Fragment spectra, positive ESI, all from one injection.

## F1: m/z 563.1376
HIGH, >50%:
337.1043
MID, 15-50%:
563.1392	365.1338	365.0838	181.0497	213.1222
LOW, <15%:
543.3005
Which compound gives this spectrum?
Tentatively COc1cc(C(=O)OCC2OC(OC(=O)c3cc(OC)c(O)c(OC)c3)C(O)C(O)C2O)cc(OC)c1O or a related isomer (C24H28O14, [M+Na]+). Likely class: Tannins. Confidence 0.50. Retention time: 3.2 min.
Peak formulas, by exact mass: 181.0497: C9H9O4+ | 337.1043: C18H18NaO5+ | 365.0838: C15H18NaO9+ | 365.1338: C20H22NaO5+ | 563.1392: C24H28NaO14+ (precursor)
Structure candidates for C24H28O14 [M+Na]+, most likely first: COc1cc(C(=O)OCC2OC(OC(=O)c3cc(OC)c(O)c(OC)c3)C(O)C(O)C2O)cc(OC)c1O 34% | COc1cc(C(=O)OCC2OC(Oc3c(OC)cc(C(=O)O)cc3OC)C(O)C(O)C2O)cc(OC)c1O 31% | other 35%

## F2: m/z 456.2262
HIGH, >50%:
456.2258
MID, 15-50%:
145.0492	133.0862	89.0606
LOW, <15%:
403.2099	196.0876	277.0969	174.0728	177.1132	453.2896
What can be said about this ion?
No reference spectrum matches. No confident formula. By mass alone: 133.0862 C6H13O3+, 89.0606 C4H9O2+. Commonly read as 133.0862 (polyethylene glycol unit), 89.0606 (polyethylene glycol unit), though other structures fit. Retention time: 3.9 min.

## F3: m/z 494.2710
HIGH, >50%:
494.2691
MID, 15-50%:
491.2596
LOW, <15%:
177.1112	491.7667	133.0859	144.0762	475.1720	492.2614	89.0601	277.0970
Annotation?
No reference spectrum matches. No confident formula. By mass alone: 144.0762 C5H10N3O2+, 89.0601 C4H9O2+. Commonly read as 89.0601 (polyethylene glycol unit), though other structures fit. Retention time: 3.9 min.

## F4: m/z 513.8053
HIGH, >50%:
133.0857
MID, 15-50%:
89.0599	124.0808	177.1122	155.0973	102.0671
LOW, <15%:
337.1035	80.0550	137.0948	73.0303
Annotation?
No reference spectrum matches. No confident formula. By mass alone: 89.0599 C4H9O2+. Commonly read as 89.0599 (polyethylene glycol unit), though other structures fit. Retention time: 3.9 min.

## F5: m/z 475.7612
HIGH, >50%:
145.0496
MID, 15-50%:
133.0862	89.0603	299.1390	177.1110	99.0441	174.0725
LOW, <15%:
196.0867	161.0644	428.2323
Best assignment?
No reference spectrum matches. No confident formula. By mass alone: 133.0862 C6H13O3+, 89.0603 C4H9O2+. Commonly read as 133.0862 (polyethylene glycol unit), 89.0603 (polyethylene glycol unit), though other structures fit. Retention time: 4.0 min.

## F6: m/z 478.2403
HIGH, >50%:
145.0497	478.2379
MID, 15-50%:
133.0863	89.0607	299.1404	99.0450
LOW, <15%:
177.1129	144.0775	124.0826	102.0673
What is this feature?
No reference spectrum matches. No confident formula. By mass alone: 133.0863 C6H13O3+, 99.0450 C5H7O2+, 89.0607 C4H9O2+. Commonly read as 133.0863 (polyethylene glycol unit), 89.0607 (polyethylene glycol unit), though other structures fit. Retention time: 4.0 min.

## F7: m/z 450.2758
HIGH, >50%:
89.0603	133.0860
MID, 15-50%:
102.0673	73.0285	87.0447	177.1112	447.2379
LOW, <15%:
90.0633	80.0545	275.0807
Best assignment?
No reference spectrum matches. No confident formula. By mass alone: 89.0603 C4H9O2+, 87.0447 C4H7O2+, 73.0285 C3H5O2+. Commonly read as 89.0603 (polyethylene glycol unit), though other structures fit. Retention time: 3.8 min.

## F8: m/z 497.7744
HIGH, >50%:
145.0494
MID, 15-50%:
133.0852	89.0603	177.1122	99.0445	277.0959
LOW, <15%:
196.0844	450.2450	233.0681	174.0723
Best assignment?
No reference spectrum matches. No confident formula. By mass alone: 99.0445 C5H7O2+, 89.0603 C4H9O2+. Commonly read as 89.0603 (polyethylene glycol unit), though other structures fit. Retention time: 4.0 min.

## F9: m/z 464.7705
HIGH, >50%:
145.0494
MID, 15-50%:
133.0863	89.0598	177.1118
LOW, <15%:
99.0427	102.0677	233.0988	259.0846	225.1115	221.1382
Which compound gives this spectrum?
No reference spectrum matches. No confident formula. By mass alone: 133.0863 C6H13O3+, 89.0598 C4H9O2+. Commonly read as 133.0863 (polyethylene glycol unit), 89.0598 (polyethylene glycol unit), though other structures fit. Retention time: 4.0 min.

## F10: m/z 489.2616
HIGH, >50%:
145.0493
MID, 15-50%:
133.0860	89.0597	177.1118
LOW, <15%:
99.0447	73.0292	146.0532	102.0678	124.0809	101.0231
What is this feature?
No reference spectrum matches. No confident formula. By mass alone: 99.0447 C5H7O2+, 89.0597 C4H9O2+, 73.0292 C3H5O2+. Commonly read as 89.0597 (polyethylene glycol unit), though other structures fit. Retention time: 4.0 min.

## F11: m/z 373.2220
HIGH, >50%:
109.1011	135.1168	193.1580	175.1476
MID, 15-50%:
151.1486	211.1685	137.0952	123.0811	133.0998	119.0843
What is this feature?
Likely formula C19H32O7 ([M+H]+, ion C19H33O7+). Likely class: Fatty Acyls. Confidence 0.96. Retention time: 3.6 min.
Peak formulas, by exact mass: 109.1011: C8H13+ | 123.0811: C8H11O+ | 135.1168: C10H15+ | 137.0952: C9H13O+ | 151.1486: C11H19+ | 175.1476: C13H19+ | 193.1580: C13H21O+ | 211.1685: C13H23O2+
Structure candidates for C19H32O7 [M+H]+, most likely first: CC1=CC(=O)CC(C)(C)C1CCC(C)OC1OC(CO)C(O)C(O)C1O 12% | other 88%

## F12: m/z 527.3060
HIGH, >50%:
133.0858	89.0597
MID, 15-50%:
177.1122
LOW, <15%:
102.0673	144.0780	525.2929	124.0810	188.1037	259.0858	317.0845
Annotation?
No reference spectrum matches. No confident formula. By mass alone: 89.0597 C4H9O2+. Commonly read as 89.0597 (polyethylene glycol unit), though other structures fit. Retention time: 4.0 min.

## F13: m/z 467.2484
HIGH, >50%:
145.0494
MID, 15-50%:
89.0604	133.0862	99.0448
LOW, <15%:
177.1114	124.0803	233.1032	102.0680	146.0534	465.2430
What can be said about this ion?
Ion formula probably C21H39O11+. Confidence 0.55. Retention time: 4.0 min.
Peak formulas, by exact mass: 89.0604: C4H9O2+ | 99.0448: C5H7O2+ | 133.0862: C6H13O3+ | 145.0494: C6H9O4+ | 177.1114: C8H17O4+ | 233.1032: C10H17O6+
Structure candidates for C21H38O11 [M+H]+, most likely first: OCC1OC(OC2C(CO)OC(OCCCC3CCCCC3)C(O)C2O)C(O)C(O)C1O 39% | other 61%

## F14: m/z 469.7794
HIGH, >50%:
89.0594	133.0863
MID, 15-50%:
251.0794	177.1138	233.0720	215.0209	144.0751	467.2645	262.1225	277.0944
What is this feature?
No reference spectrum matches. No confident formula. By mass alone: 133.0863 C6H13O3+, 89.0594 C4H9O2+. Commonly read as 133.0863 (polyethylene glycol unit), 89.0594 (polyethylene glycol unit), though other structures fit. Retention time: 3.8 min.

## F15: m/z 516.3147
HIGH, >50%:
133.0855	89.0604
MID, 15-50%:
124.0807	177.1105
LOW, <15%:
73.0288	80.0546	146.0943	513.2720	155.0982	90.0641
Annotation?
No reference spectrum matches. No confident formula. By mass alone: 89.0604 C4H9O2+, 73.0288 C3H5O2+. Commonly read as 89.0604 (polyethylene glycol unit), though other structures fit. Retention time: 4.0 min.

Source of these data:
Organism: Homo sapiens
Mass spectrometer: maXis
Study design: Preterm infants born to mothers with or without a history of asthma were followed in the NICU. Stool (FS) and breast milk feed (BMS) samples were profiled by untargeted LC-MS/MS to compare metabolomes between maternal asthma and control groups over the first weeks of life.
Material: infant stool
Method: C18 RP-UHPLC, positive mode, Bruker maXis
Clinical group: preterm infant
Dataset: CMI - IPH - The Association Between Milk Feedings in the Preterm Population
